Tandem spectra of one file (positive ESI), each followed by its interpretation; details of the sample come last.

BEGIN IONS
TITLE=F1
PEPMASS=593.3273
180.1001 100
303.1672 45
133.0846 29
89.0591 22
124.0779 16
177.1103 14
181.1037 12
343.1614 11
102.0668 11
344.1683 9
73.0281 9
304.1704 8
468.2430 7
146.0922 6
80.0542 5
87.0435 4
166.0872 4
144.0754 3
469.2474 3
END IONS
[M+H]+ of C33H44N4O6; best candidate, uncertain: Urobilinogen, CCC1=C(C)C(Cc2[nH]c(Cc3[nH]c(CC4NC(=O)C(C)=C4CC)c(C)c3CCC(=O)O)c(CCC(=O)O)c2C)NC1=O. Likely class: Tetrapyrroles and derivatives. Retention 349 s.
Assigned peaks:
- 468.2430 = C26H34N3O5+ loss of C7H11NO
- 166.0872 = C9H12NO2+
- 146.0922 = C5H12N3O2+
- 102.0668 = C3H8N3O+
- 87.0435 = C4H7O2+
- 73.0281 = C3H5O2+
Structure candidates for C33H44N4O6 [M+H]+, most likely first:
- Urobilinogen, CCC1=C(C)C(Cc2[nH]c(Cc3[nH]c(CC4NC(=O)C(C)=C4CC)c(C)c3CCC(=O)O)c(CCC(=O)O)c2C)NC1=O (59%)
- CCC1=C(C)C(Cc2[nH]c(Cc3[nH]c(CC4NC(=O)C(CC)=C4C)c(C)c3CCC(=O)O)c(CCC(=O)O)c2C)NC1=O (8%)
- none of these (33%)

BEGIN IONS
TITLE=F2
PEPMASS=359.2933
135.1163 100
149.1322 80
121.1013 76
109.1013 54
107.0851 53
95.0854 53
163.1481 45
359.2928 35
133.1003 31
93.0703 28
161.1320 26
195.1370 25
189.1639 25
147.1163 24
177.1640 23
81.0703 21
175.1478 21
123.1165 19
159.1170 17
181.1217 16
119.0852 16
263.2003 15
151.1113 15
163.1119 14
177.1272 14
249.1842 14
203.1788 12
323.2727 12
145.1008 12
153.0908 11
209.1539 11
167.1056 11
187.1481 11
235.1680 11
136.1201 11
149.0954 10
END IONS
[M+H-H2O]+ of C24H40O3; probably Lithocholic acid, CC(CCC(=O)O)C1CCC2C3CCC4CC(O)CCC4(C)C3CCC12C or a near isomer. Likely class: Steroids and steroid derivatives. Retention 442 s.
Assigned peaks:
- 359.2928 = C24H39O2+ precursor
- 323.2727 = C24H35+ loss of 2 H2O
- 263.2003 = C17H27O2+ loss of C7H12
- 249.1842 = C16H25O2+ loss of C8H14
- 235.1680 = C15H23O2+ loss of C9H16
- 209.1539 = C13H21O2+ loss of C11H18
- 203.1788 = C15H23+ loss of C9H16O2
- 195.1370 = C12H19O2+ loss of C12H20
- 189.1639 = C14H21+ loss of C10H18O2
- 187.1481 = C14H19+ loss of C10H20O2
- 181.1217 = C11H17O2+ loss of C13H22
- 177.1640 = C13H21+ loss of C11H18O2
- 177.1272 = C12H17O+ loss of C12H22O
- 175.1478 = C13H19+ loss of C11H20O2
- 167.1056 = C10H15O2+ loss of C14H24
- 163.1481 = C12H19+ loss of C12H20O2
- 163.1119 = C11H15O+ loss of C13H24O
- 161.1320 = C12H17+ loss of C12H22O2
- 159.1170 = C12H15+
- 153.0908 = C9H13O2+
- 151.1113 = C10H15O+
- 149.1322 = C11H17+
- 149.0954 = C10H13O+
- 147.1163 = C11H15+
- 145.1008 = C11H13+
- 135.1163 = C10H15+
- 133.1003 = C10H13+
- 123.1165 = C9H15+
- 121.1013 = C9H13+
- 119.0852 = C9H11+
- 109.1013 = C8H13+
- 107.0851 = C8H11+
- 95.0854 = C7H11+
- 93.0703 = C7H9+
- 81.0703 = C6H9+
Structure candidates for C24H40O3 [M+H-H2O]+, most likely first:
- Lithocholic acid, CC(CCC(=O)O)C1CCC2C3CCC4CC(O)CCC4(C)C3CCC12C (48%)
- CC(CCC(=O)O)C1CCC2C3CCC4CCCC(O)C4(C)C3CCC12C (4%)
- 7alpha-Hydroxy-5beta-cholan-24-oic Acid, CC(CCC(=O)O)C1CCC2C3C(O)CC4CCCCC4(C)C3CCC12C (3%)
- none of these (45%)

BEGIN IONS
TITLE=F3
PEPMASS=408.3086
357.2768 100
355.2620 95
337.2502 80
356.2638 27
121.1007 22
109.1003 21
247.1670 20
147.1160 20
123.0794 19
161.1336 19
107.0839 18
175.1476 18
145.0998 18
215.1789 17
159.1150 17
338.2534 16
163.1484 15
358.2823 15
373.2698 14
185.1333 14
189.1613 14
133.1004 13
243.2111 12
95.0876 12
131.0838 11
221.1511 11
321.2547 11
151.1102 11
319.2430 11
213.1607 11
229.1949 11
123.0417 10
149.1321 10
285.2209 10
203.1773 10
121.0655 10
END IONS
The ion is C24H42NO4+. Retention 389 s.
Assigned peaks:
- 373.2698 = C24H37O3+ loss of H2O + NH3
- 355.2620 = C24H35O2+ loss of 2 H2O + NH3
- 337.2502 = C24H33O+ loss of H9NO3
- 319.2430 = C24H31+ loss of H11NO4
- 247.1670 = C16H23O2+ loss of C8H19NO2
- 243.2111 = C18H27+ loss of C6H15NO4
- 229.1949 = C17H25+ loss of C7H17NO4
- 221.1511 = C14H21O2+ loss of C10H21NO2
- 215.1789 = C16H23+ loss of C8H19NO4
- 203.1773 = C15H23+
- 189.1613 = C14H21+
- 185.1333 = C14H17+
- 175.1476 = C13H19+
- 163.1484 = C12H19+
- 161.1336 = C12H17+
- 159.1150 = C12H15+
- 151.1102 = C10H15O+
- 149.1321 = C11H17+
- 147.1160 = C11H15+
- 145.0998 = C11H13+
- 133.1004 = C10H13+
- 131.0838 = C10H11+
- 123.0794 = C8H11O+
- 121.1007 = C9H13+
- 121.0655 = C8H9O+
- 109.1003 = C8H13+
- 107.0839 = C8H11+
Structure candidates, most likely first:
- CC(CCC(=O)O)C1CCC2C3C(O)CC4CC(ON)CCC4(C)C3CCC12C as [M+H]+ (8%)
- 7alpha-hydroxy-3-oxo-5beta-cholan-24-oate, CC(CCC(=O)O)C1CCC2C3C(O)CC4CC(=O)CCC4(C)C3CCC12C as [M+NH4]+ (5%)
- CC(CCC(=O)O)C1CCC2C3C(ON)CC4CC(O)CCC4(C)C3CCC12C as [M+H]+ (5%)
- none of these (82%)

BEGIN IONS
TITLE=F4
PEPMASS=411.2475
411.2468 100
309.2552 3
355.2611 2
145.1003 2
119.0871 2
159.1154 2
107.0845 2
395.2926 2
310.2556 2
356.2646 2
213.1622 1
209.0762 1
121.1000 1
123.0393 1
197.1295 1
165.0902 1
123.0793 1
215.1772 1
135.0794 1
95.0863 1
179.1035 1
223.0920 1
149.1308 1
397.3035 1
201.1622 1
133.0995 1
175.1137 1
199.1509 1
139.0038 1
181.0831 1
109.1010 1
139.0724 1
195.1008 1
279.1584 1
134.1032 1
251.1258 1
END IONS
Likely formula C24H36O4 ([M+Na]+, ion C24H36NaO4+). Likely class: Steroids and steroid derivatives. This scan alone may not settle the call. Retention 371 s.
Assigned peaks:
- 411.2468 = C24H36NaO4+ precursor
- 223.0920 = C10H16NaO4+ loss of C14H20
- 209.0762 = C9H14NaO4+
- 181.0831 = C8H14NaO3+
- 179.1035 = C9H16NaO2+
- 139.0724 = C6H12NaO2+
- 119.0871 = C9H11+
- 109.1010 = C8H13+
- 95.0863 = C7H11+
Structure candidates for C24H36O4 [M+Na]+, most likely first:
- 3,12-Diketocholanic acid, CC(CCC(=O)O)C1CCC2C3CCC4CC(=O)CCC4(C)C3CC(=O)C12C (40%)
- 7alpha-hydroxy-3-oxochol-4-en-24-oate, CC(CCC(=O)O)C1CCC2C3C(O)CC4=CC(=O)CCC4(C)C3CCC12C (20%)
- 3,6-Diketocholanic acid, CC(CCC(=O)O)C1CCC2C3CC(=O)C4CC(=O)CCC4(C)C3CCC12C (7%)
- none of these (33%)

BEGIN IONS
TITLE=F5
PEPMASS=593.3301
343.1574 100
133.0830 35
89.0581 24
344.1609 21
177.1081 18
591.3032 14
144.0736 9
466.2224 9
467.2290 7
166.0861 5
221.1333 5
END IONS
Likely formula C33H44N4O6 ([M+H]+, ion C33H45N4O6+). This scan alone may not settle the call. Retention 275 s.
Assigned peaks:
- 466.2224 = C27H32NO6+ loss of C6H13N3
- 221.1333 = C17H17+
- 166.0861 = C9H12NO2+
Structure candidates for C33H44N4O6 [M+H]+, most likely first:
- Urobilinogen, CCC1=C(C)C(Cc2[nH]c(Cc3[nH]c(CC4NC(=O)C(C)=C4CC)c(C)c3CCC(=O)O)c(CCC(=O)O)c2C)NC1=O (33%)
- CCC1=C(C)C(CC2=C(C)C(CCC(=O)O)C(=Cc3[nH]c(C=C4N=C(O)C(C)C4CC)c(C)c3CCC(=O)O)N2)NC1=O (3%)
- none of these (64%)

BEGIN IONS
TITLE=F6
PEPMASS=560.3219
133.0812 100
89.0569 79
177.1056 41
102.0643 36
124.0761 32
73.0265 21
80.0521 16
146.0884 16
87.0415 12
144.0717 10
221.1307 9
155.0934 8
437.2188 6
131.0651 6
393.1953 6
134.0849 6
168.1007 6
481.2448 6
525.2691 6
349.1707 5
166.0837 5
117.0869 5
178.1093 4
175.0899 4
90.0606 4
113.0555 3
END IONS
Tentative composition C29H47NNaO8+. This ion alone may not settle the call. Retention 309 s.

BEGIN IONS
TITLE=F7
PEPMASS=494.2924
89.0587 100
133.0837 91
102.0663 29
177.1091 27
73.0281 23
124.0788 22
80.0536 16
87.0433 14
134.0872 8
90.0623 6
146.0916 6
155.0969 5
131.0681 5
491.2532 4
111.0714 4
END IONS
Tentative composition C27H44NO5S+. This scan alone may not settle the call. Retention 264 s.
Assigned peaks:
- 131.0681 = C6H11O3+
- 87.0433 = C4H7O2+
- 73.0281 = C3H5O2+

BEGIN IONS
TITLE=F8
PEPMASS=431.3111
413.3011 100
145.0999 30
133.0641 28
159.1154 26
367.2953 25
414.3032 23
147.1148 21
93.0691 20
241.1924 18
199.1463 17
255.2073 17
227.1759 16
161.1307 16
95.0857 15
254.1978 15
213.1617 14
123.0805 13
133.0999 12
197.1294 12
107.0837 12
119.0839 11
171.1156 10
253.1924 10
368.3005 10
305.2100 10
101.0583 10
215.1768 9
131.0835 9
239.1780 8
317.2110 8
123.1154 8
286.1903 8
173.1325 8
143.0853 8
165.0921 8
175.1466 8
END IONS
[M+H-2H2O]+ of C27H46O6; probably CC(CCCC(CO)C(=O)O)C1CCC2C3C(O)CC4CC(O)CCC4(C)C3CC(O)C12C or a near isomer. Retention 357 s.
Assigned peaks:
- 413.3011 = C27H41O3+ loss of H2O
- 367.2953 = C26H39O+ loss of CH2O2 + H2O
- 317.2110 = C20H29O3+ loss of C7H14O
- 305.2100 = C19H29O3+ loss of C8H14O
- 255.2073 = C19H27+ loss of C8H16O4
- 253.1924 = C19H25+ loss of C8H18O4
- 241.1924 = C18H25+ loss of C9H18O4
- 239.1780 = C18H23+ loss of C9H20O4
- 215.1768 = C16H23+
- 213.1617 = C16H21+
- 199.1463 = C15H19+
- 175.1466 = C13H19+
- 173.1325 = C13H17+
- 171.1156 = C13H15+
- 165.0921 = C10H13O2+
- 161.1307 = C12H17+
- 159.1154 = C12H15+
- 147.1148 = C11H15+
- 145.0999 = C11H13+
- 143.0853 = C11H11+
- 133.0999 = C10H13+
- 133.0641 = C9H9O+
- 131.0835 = C10H11+
- 123.1154 = C9H15+
- 123.0805 = C8H11O+
- 119.0839 = C9H11+
- 107.0837 = C8H11+
- 101.0583 = C5H9O2+
- 95.0857 = C7H11+
- 93.0691 = C7H9+
Structure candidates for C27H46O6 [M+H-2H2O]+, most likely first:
- CC(CCCC(CO)C(=O)O)C1CCC2C3C(O)CC4CC(O)CCC4(C)C3CC(O)C12C (31%)
- CC(CCC(O)C(C)C(=O)O)C1CCC2C3C(O)CC4CC(O)CCC4(C)C3CC(O)C12C (7%)
- CC(CC(O)CC(C)C1CCC2C3C(O)CC4CC(O)CCC4(C)C3CC(O)C12C)C(=O)O (4%)
- none of these (58%)

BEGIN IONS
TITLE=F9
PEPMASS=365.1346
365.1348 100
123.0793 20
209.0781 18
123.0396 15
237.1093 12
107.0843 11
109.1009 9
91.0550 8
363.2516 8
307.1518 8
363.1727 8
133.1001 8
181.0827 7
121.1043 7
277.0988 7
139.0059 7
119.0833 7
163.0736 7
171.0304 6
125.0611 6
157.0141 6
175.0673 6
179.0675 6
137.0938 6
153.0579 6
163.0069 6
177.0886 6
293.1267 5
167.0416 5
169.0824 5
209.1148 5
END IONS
Tentative composition C20H22NaO5+. This scan alone may not settle the call. Retention 417 s.
Assigned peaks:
- 365.1348 = C20H22NaO5+ precursor
- 181.0827 = C8H14NaO3+ loss of C12H8O2
- 179.0675 = C8H12NaO3+ loss of C12H10O2
- 171.0304 = C7H7O5+ loss of C13H15Na
- 169.0824 = C7H14NaO3+ loss of C13H8O2
- 157.0141 = C6H5O5+
- 137.0938 = C7H14NaO+
- 125.0611 = C7H9O2+
- 123.0396 = C5H8NaO2+
- 109.1009 = C8H13+
- 91.0550 = C7H7+

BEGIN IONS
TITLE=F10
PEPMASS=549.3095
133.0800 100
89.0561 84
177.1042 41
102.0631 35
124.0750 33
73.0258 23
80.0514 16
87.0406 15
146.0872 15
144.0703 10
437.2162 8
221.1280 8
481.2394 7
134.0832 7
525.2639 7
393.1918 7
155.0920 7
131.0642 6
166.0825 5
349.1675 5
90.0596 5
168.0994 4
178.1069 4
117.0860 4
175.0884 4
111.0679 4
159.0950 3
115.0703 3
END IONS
Tentative composition C23H49O14+. This scan alone may not settle the call. Some main peaks are unassigned, so the spectrum may be mixed. Retention 307 s.

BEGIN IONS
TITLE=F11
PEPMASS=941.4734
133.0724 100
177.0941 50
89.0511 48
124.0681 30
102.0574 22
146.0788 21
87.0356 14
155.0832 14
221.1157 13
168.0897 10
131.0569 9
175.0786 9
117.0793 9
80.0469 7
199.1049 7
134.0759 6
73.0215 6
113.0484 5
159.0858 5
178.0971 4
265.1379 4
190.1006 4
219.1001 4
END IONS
Tentative composition C48H77O14S2+. This ion alone may not settle the call. Some main peaks are unassigned, so the spectrum may be mixed. Retention 330 s.

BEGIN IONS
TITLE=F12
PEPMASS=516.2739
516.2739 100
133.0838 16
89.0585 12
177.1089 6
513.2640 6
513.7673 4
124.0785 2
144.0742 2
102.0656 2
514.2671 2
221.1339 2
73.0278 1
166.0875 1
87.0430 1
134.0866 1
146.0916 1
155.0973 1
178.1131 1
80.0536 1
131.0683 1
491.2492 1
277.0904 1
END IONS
Tentative composition C27H43NNaO5S+. This ion alone may not settle the call. Retention 266 s.
Assigned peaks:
- 131.0683 = C6H11O3+
- 87.0430 = C4H7O2+
- 73.0278 = C3H5O2+

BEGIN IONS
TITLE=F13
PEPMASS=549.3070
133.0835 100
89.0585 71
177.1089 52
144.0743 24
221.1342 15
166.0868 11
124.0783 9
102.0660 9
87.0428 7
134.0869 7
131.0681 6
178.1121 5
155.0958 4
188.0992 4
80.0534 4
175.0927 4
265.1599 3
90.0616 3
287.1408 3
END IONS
Tentative composition C23H49O14+. Some main peaks are unassigned, so the spectrum may be mixed. Retention 269 s.

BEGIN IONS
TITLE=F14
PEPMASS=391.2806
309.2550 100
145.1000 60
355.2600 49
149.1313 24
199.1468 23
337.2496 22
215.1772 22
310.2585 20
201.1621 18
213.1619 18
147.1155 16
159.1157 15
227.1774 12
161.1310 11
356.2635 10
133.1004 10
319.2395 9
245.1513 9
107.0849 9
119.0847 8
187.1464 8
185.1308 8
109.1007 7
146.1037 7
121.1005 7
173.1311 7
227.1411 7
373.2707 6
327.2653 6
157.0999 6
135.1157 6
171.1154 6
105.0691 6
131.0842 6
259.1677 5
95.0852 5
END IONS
Likely formula C24H38O4 ([M+H]+, ion C24H39O4+). This scan alone may not settle the call. Retention 366 s.
Assigned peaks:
- 373.2707 = C24H37O3+ loss of H2O
- 355.2600 = C24H35O2+ loss of 2 H2O
- 337.2496 = C24H33O+ loss of 3 H2O
- 327.2653 = C23H35O+ loss of CH2O2 + H2O
- 319.2395 = C24H31+ loss of H8O4
- 309.2550 = C23H33+ loss of CH6O4
- 259.1677 = C17H23O2+ loss of C7H16O2
- 245.1513 = C16H21O2+ loss of C8H18O2
- 227.1774 = C17H23+ loss of C7H16O4
- 215.1772 = C16H23+ loss of C8H16O4
- 213.1619 = C16H21+ loss of C8H18O4
- 201.1621 = C15H21+ loss of C9H18O4
- 199.1468 = C15H19+ loss of C9H20O4
- 187.1464 = C14H19+
- 185.1308 = C14H17+
- 173.1311 = C13H17+
- 171.1154 = C13H15+
- 161.1310 = C12H17+
- 159.1157 = C12H15+
- 157.0999 = C12H13+
- 149.1313 = C11H17+
- 147.1155 = C11H15+
- 145.1000 = C11H13+
- 135.1157 = C10H15+
- 133.1004 = C10H13+
- 131.0842 = C10H11+
- 121.1005 = C9H13+
- 119.0847 = C9H11+
- 109.1007 = C8H13+
- 107.0849 = C8H11+
- 105.0691 = C8H9+
- 95.0852 = C7H11+
Structure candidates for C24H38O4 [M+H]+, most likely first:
- Apocholic acid, CC(CCC(=O)O)C1CCC2=C3CCC4CC(O)CCC4(C)C3CC(O)C21C (30%)
- CC(CCC(=O)O)C1CCC2C3CCC4CCCCC4(C)C3C(=O)C(O)C12C (7%)
- 3beta-Hydroxy-11-oxo-5beta-cholan-24-oic Acid, CC(CCC(=O)O)C1CCC2C3CCC4CC(O)CCC4(C)C3C(=O)CC12C (5%)
- 3a,7k-chenodeoxy-cholic-acid, CC(CCC(=O)O)C1CCC2C3C(=O)CC4CC(O)CCC4(C)C3CCC12C (4%)
- none of these (54%)

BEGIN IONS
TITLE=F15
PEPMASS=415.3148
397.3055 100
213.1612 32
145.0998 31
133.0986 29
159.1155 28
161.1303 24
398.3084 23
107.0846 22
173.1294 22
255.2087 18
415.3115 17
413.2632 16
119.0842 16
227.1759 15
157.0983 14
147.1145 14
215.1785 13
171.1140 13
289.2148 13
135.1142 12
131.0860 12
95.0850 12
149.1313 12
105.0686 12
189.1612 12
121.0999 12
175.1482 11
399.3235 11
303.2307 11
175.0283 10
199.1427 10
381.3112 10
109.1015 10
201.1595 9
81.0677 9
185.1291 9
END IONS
[M+H-2H2O]+ of C27H46O5; a weak lead is trihydroxycholestanoic acid, CC(CCCC(C)C1CCC2C3C(O)CC4CC(O)CCC4(C)C3CC(O)C12C)C(=O)O or something close to it. This scan alone may not settle the call. Retention 350 s.
Assigned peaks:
- 397.3055 = C27H41O2+ loss of H2O
- 303.2307 = C20H31O2+ loss of C7H12O
- 289.2148 = C19H29O2+ loss of C8H14O
- 255.2087 = C19H27+ loss of C8H16O3
- 215.1785 = C16H23+
- 213.1612 = C16H21+
- 189.1612 = C14H21+
- 175.1482 = C13H19+
- 161.1303 = C12H17+
- 159.1155 = C12H15+
- 149.1313 = C11H17+
- 145.0998 = C11H13+
- 131.0860 = C10H11+
- 121.0999 = C9H13+
- 119.0842 = C9H11+
- 109.1015 = C8H13+
- 107.0846 = C8H11+
- 105.0686 = C8H9+
- 95.0850 = C7H11+
Structure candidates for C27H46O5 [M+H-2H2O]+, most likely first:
- trihydroxycholestanoic acid, CC(CCCC(C)C1CCC2C3C(O)CC4CC(O)CCC4(C)C3CC(O)C12C)C(=O)O (15%)
- CC(CCCC(C)C1CC(O)C2C3C(O)CC4CC(O)CCC4(C)C3CCC12C)C(=O)O (4%)
- CCC1C(O)C2C(CC(O)C3(C)C(C(C)CC(C)C(=O)O)CCC23)C2(C)CCC(O)CC12 (3%)
- none of these (78%)

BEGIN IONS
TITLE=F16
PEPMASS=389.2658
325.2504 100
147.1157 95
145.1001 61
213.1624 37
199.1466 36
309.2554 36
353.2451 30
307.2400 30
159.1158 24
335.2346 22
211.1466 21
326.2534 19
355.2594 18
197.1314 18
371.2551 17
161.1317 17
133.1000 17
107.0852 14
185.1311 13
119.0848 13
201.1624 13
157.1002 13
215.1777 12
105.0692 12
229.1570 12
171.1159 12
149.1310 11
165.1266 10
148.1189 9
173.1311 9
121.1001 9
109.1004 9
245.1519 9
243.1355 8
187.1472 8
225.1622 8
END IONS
Tentative composition C24H37O4+. This scan alone may not settle the call. Retention 371 s.
Assigned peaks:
- 371.2551 = C24H35O3+ loss of H2O
- 353.2451 = C24H33O2+ loss of 2 H2O
- 335.2346 = C24H31O+ loss of 3 H2O
- 325.2504 = C23H33O+ loss of CH2O2 + H2O
- 309.2554 = C23H33+ loss of CH4O4
- 307.2400 = C23H31+ loss of CH6O4
- 245.1519 = C16H21O2+ loss of C8H16O2
- 243.1355 = C16H19O2+ loss of C8H18O2
- 229.1570 = C16H21O+ loss of C8H16O3
- 225.1622 = C17H21+ loss of C7H16O4
- 215.1777 = C16H23+ loss of C8H14O4
- 213.1624 = C16H21+ loss of C8H16O4
- 211.1466 = C16H19+ loss of C8H18O4
- 201.1624 = C15H21+ loss of C9H16O4
- 199.1466 = C15H19+ loss of C9H18O4
- 197.1314 = C15H17+ loss of C9H20O4
- 187.1472 = C14H19+
- 185.1311 = C14H17+
- 173.1311 = C13H17+
- 171.1159 = C13H15+
- 165.1266 = C11H17O+
- 161.1317 = C12H17+
- 159.1158 = C12H15+
- 157.1002 = C12H13+
- 149.1310 = C11H17+
- 147.1157 = C11H15+
- 145.1001 = C11H13+
- 133.1000 = C10H13+
- 121.1001 = C9H13+
- 119.0848 = C9H11+
- 109.1004 = C8H13+
- 107.0852 = C8H11+
- 105.0692 = C8H9+
Structure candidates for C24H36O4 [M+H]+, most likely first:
- 3,12-Diketocholanic acid, CC(CCC(=O)O)C1CCC2C3CCC4CC(=O)CCC4(C)C3CC(=O)C12C (34%)
- none of these (66%)

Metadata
Organism or sample type: Homo sapiens
MS platform: maXis
Sample: method: C18 RP-UHPLC, positive ESI, Bruker maXis Impact HD; material: feces (swab extract); extract: 90% ethanol, resuspended in 50% methanol
Dataset: feeding study
